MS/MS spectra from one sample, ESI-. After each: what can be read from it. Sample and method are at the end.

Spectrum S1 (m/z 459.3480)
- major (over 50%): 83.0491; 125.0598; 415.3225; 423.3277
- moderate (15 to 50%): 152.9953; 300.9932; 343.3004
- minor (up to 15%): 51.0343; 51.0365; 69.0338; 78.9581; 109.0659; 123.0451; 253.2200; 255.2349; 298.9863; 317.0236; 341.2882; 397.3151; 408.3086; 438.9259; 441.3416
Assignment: Likely formula C29H48O4 ([M-H]-, ion C29H47O4-). The spectrum may be mixed. tR 9.8 min. Energy setting: 40.

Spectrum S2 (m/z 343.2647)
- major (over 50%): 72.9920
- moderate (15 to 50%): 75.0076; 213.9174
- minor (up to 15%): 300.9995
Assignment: Tentative composition C23H35O2-. Another ion of the same compound would help confirm this. The spectrum may be mixed. tR 9.9 min. Energy setting: 40.

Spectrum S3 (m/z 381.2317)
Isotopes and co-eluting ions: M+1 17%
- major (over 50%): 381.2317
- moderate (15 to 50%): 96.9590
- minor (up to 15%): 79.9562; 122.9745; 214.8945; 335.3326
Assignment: Tentative formulas, best first: C18H37O6S- (score 0.34, explains 43%). tR 9.9 min. Energy setting: 40.

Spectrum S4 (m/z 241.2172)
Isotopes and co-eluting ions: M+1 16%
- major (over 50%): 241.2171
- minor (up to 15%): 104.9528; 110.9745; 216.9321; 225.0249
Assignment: Tentative composition C15H29O2-. tR 9.8 min. Energy setting: 40.

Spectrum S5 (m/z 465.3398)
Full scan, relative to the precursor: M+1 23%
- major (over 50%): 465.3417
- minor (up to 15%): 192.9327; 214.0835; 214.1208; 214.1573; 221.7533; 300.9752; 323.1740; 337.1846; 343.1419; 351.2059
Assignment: Tentative composition C28H47O5-. What was isolated is the M+2 isotope of that ion. tR 9.8 min. Energy setting: 40.

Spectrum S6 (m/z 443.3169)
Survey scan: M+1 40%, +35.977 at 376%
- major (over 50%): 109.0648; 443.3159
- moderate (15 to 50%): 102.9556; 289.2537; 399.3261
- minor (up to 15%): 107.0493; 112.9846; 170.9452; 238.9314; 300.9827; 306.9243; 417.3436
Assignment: Likely formula C28H44O4 ([M-H]-, ion C28H43O4-). tR 9.9 min. Energy setting: 40.

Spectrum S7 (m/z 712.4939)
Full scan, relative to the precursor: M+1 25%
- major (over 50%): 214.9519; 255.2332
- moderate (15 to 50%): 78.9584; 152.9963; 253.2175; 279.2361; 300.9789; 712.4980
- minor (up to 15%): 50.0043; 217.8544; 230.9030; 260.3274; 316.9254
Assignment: Tentative composition C39H71NO8P-. This scan alone may not settle the call. tR 9.8 min. Energy setting: 40.

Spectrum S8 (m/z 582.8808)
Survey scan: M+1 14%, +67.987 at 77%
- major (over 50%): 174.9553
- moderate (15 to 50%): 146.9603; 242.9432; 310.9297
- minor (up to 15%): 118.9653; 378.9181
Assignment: Likely inorganic or metal-containing ion. tR 9.8 min. Energy setting: 40.

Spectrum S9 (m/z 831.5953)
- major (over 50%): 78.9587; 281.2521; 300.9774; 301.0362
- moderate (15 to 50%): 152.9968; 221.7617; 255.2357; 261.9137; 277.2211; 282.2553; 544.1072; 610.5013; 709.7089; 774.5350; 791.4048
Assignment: Tentative composition C45H85NO10P-. What was isolated is the M+1 isotope of that ion. The spectrum may be mixed. tR 9.9 min. Energy setting: 40.

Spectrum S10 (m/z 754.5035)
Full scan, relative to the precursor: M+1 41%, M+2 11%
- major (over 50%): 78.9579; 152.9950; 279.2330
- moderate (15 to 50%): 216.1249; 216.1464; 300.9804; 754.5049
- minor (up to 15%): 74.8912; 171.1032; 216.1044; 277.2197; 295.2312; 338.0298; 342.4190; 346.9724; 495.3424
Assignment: Tentative composition C41H73NO9P-. tR 9.9 min. Energy setting: 40.

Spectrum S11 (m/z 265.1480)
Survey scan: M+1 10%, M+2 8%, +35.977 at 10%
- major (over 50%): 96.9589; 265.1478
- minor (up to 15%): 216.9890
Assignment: Likely Dodecyl sulfate, CCCCCCCCCCCCOS(=O)(=O)O or a close isomer (C12H26O4S, [M-H]-). Likely class: Organic sulfuric acids and derivatives. tR 9.8 min. Energy setting: 40.
Candidates for C12H26O4S [M-H]-, with the chance of each: Dodecyl sulfate, CCCCCCCCCCCCOS(=O)(=O)O, p=0.89; something else, p=0.11
Assigned peaks: 96.9589 HO4S-; 265.1478 C12H25O4S- precursor

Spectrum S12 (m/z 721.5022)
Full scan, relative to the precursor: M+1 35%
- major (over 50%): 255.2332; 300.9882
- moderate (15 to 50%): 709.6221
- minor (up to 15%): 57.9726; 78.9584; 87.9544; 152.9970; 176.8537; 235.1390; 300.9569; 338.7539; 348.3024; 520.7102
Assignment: Tentative composition C38H74O10P-. tR 9.9 min. Energy setting: 40.

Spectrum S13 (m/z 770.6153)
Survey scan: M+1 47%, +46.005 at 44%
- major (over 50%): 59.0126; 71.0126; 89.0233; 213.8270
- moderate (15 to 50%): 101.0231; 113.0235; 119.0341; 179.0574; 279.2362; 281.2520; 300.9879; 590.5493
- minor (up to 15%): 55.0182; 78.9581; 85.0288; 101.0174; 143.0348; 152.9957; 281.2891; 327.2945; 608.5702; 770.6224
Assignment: Probably HexCer 38:1;O3, C44H85NO9, as [M-H]-. tR 9.9 min. Energy setting: 40.
Assigned peaks: 55.0182 C3H3O-; 59.0126 C2H3O2-; 71.0126 C3H3O2-; 85.0288 C4H5O2-; 89.0233 C3H5O3-; 101.0231 C4H5O3-; 113.0235 C5H5O3-; 119.0341 C4H7O4-; 143.0348 C6H7O4-; 179.0574 C9H9NO3-•; 590.5493 C38H72NO3-

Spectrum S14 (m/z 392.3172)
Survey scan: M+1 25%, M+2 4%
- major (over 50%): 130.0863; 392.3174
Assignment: Tentative formulas, best first: C24H42NO3- (score 0.83, explains 41%). Top candidate: [M-H]- of C24H43NO3. tR 9.8 min. Energy setting: 40.

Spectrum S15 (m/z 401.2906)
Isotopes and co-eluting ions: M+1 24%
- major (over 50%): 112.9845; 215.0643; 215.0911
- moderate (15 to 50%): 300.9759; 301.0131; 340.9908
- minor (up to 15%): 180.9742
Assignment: Tentative composition C22H41O6-. This scan alone may not settle the call. Some main peaks are unassigned, so the spectrum may be mixed. tR 9.9 min. Energy setting: 40.

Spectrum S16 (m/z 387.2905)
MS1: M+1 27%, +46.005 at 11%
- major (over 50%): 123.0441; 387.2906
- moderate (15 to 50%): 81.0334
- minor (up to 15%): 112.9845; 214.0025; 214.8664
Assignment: Tentative formulas, best first: C25H39O3- (score 0.46, explains 27%). tR 9.9 min. Energy setting: 40.

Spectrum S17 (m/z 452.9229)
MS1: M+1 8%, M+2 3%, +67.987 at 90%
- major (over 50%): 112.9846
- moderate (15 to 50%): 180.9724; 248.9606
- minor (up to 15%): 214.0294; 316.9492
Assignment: Likely inorganic or metal-containing ion. tR 9.8 min. Energy setting: 40.

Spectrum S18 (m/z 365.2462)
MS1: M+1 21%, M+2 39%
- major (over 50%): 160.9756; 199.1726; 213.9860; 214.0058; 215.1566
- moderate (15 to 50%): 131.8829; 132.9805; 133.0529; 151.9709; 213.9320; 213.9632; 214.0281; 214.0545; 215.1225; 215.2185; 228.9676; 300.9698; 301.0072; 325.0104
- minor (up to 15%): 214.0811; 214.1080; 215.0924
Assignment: Tentative composition C19H38ClO4-. Another ion of the same compound would help confirm this. Some main peaks are unassigned, so the spectrum may be mixed. tR 9.8 min. Energy setting: 40.

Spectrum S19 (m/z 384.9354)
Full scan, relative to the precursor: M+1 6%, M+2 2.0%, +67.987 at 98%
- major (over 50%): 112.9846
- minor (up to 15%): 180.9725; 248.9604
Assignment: Reads as salt cluster ion (C6O6F9Na2-). tR 9.8 min. Energy setting: 40.

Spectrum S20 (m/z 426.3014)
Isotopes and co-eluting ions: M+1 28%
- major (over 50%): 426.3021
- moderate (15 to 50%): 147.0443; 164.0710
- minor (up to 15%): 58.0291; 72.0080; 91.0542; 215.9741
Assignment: Tentative formulas, best first: C27H40NO3- (score 0.93, explains 56%). Top candidate: [M-H]- of C27H41NO3. If C27H40NO3-: fragment formulas: 164.0710 C9H10NO2-, 147.0443 C9H7O2-, 91.0542 C7H7-, 72.0080 C2H2NO2-, 58.0291 C2H4NO-. tR 9.8 min. Energy setting: 40.

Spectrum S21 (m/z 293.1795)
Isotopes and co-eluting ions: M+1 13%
- major (over 50%): 96.9589; 293.1793
- minor (up to 15%): 89.0232; 157.0110; 220.1496; 221.1544; 236.1059
Assignment: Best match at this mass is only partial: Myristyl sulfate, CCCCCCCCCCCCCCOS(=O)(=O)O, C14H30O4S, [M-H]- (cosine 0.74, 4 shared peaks). Tentative formulas, best first: C14H29O4S- (score 0.48, explains 44%). tR 9.9 min. Energy setting: 40.

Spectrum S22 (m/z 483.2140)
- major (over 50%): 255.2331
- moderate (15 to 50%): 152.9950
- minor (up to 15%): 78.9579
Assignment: Tentative composition C22H37NaO8P-. Another ion of the same compound would help confirm this. The spectrum may be mixed. tR 9.8 min. Energy setting: 40.

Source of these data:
Organism or sample type: Triticum aestivum
MS platform: Thermo Q Exactive HF-X Orbitrap
Sample metadata: method: negative polarity, C18; material: grain; strain: Zhoumai 22; extract: 80% methanol; sample source: wheat grains; chromatography: Reversed phase; Thermo Hypersil GOLD C18 (100 x 2.1mm, 1.9um)
Data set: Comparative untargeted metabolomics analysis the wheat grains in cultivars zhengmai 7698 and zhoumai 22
